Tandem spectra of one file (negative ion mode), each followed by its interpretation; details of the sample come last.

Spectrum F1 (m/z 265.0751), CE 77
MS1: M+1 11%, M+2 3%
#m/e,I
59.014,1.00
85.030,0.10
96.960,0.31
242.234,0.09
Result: Likely formula C10H18O6S ([M-H]-, ion C10H17O6S-). A better scan would help confirm this. Confidence 0.73. Retention 4.9 min.

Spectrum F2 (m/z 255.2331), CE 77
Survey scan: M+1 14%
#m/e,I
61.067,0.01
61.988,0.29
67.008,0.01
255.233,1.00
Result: Composition C16H31O2-; not identified further. Retention 5.1 min.

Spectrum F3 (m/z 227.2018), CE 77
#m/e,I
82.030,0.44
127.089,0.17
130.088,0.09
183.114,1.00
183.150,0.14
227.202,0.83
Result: Ion formula probably C14H27O2-. Some main peaks are unassigned, so the spectrum may be mixed. The spectrum may be mixed. Retention 5.0 min.

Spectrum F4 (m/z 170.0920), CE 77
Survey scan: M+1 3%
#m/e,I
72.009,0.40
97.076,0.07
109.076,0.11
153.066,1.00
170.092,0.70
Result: Losses from the precursor: NH3 to 153.066. No formula scored well. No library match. Retention 5.0 min.

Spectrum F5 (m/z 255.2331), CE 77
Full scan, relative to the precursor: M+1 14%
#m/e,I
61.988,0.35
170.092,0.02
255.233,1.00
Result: Ion formula probably C16H31O2-. Retention 5.0 min.

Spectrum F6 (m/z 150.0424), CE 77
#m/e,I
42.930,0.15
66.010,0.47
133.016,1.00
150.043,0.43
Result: Losses from the precursor: NH3 to 133.016. Tentatively guanine, Nc1nc(O)c2[nH]cnc2n1 (C5H5N5O, [M-H]-). Confidence 0.66. Retention 5.0 min.
Possible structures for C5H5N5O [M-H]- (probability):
guanine, Nc1nc(O)c2[nH]cnc2n1 (66%)
6-amino-1,4-dihydroimidazo[4,5-b]pyrazin-5-one, Nc1nc2[nH]cnc2[nH]c1=O (5%)
5-amino-3,6-dihydropyrazolo[4,3-d]pyrimidin-7-one, Nc1nc2c(c(=O)[nH]1)N=NC2 (3%)
not listed (26%)

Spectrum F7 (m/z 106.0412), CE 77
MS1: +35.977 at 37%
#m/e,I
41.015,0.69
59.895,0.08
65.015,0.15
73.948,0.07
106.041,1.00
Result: Likely formula C5H5N3 ([M-H]-, ion C5H4N3-). Confidence 0.89. Retention 5.0 min.

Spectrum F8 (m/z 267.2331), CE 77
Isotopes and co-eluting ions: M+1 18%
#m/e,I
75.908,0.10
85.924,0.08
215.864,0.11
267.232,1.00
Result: Ion formula probably C17H31O2-. Retention 5.1 min.

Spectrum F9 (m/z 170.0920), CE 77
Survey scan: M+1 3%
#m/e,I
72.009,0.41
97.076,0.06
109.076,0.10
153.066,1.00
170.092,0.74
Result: Losses from the precursor: NH3 to 153.066. No formula scored well. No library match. Retention 5.1 min.

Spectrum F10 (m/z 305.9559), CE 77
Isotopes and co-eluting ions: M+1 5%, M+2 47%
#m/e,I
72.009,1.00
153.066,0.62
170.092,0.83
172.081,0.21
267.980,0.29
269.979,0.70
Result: Losses from the precursor: HCl to 269.979. No formula scored well. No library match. Retention 5.1 min.

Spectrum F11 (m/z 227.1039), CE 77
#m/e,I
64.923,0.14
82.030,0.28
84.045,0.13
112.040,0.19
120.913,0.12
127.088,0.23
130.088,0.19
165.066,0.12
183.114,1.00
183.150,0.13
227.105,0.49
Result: Losses from the precursor: CO2 to 183.114. [M-H]- of C10H16N2O4; probably Pyroglutamylvaline, CC(C)C(NC(=O)C1CCC(=O)N1)C(=O)O or a near isomer. Confidence 0.81. The spectrum may be mixed. Retention 5.0 min.
Possible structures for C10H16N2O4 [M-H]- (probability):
Pyroglutamylvaline, CC(C)C(NC(=O)C1CCC(=O)N1)C(=O)O (81%)
2-[(5-oxopyrrolidine-2-carbonyl)amino]pentanoic acid, CCCC(NC(=O)C1CCC(=O)N1)C(=O)O (4%)
not listed (15%)

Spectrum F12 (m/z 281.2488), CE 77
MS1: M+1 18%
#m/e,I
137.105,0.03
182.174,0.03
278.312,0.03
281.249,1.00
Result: Composition C18H33O2-; not identified further. Retention 5.1 min.

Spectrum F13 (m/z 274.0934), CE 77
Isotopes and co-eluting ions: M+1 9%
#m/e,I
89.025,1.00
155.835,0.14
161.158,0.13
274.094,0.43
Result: Likely formula C11H17NO7 ([M-H]-, ion C11H16NO7-). Confidence 0.79. Retention 5.0 min.
Possible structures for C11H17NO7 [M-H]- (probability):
CC(O)=NC1C2OCC(O2)C(O)C1OC(C)C(=O)O (11%)
CC(=O)NC1C2COC(O2)C(O)C1OC(C)C(=O)O (3%)
not listed (86%)

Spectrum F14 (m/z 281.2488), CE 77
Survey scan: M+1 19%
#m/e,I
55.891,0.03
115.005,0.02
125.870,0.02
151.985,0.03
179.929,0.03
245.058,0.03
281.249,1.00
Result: Ion formula probably C18H33O2-. Retention 5.0 min.

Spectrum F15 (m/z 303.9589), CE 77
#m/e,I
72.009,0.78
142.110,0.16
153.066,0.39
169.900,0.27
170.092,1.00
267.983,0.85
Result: Losses from the precursor: HCl to 267.983. No formula scored well. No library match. Retention 5.0 min.

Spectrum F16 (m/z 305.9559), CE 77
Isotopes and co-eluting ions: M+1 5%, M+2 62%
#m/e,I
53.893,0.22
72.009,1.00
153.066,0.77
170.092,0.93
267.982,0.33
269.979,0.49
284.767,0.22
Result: Losses from the precursor: HCl to 269.979. No formula scored well. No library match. Retention 4.9 min.

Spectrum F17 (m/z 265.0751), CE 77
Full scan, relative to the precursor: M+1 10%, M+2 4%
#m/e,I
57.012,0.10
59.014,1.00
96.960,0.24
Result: Ion formula probably C10H17O6S-. Confidence 0.89. Retention 5.1 min.

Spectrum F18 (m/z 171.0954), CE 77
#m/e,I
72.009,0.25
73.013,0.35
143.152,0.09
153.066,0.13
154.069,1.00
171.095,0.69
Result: Losses from the precursor: NH3 to 154.069. No formula scored well. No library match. The spectrum may be mixed. Retention 5.0 min.

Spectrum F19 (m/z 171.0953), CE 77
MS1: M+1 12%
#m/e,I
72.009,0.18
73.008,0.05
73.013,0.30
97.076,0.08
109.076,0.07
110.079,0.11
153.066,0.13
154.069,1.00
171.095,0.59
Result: Losses from the precursor: NH3 to 154.069. No formula scored well. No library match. Retention 5.0 min.

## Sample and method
Species: Escherichia coli
MS platform: Thermo Orbitrap Exploris 240
This injection: strain: clinical isolate; dose: 4x MIC; time: 0 h; material: bacterial cell pellet
Study: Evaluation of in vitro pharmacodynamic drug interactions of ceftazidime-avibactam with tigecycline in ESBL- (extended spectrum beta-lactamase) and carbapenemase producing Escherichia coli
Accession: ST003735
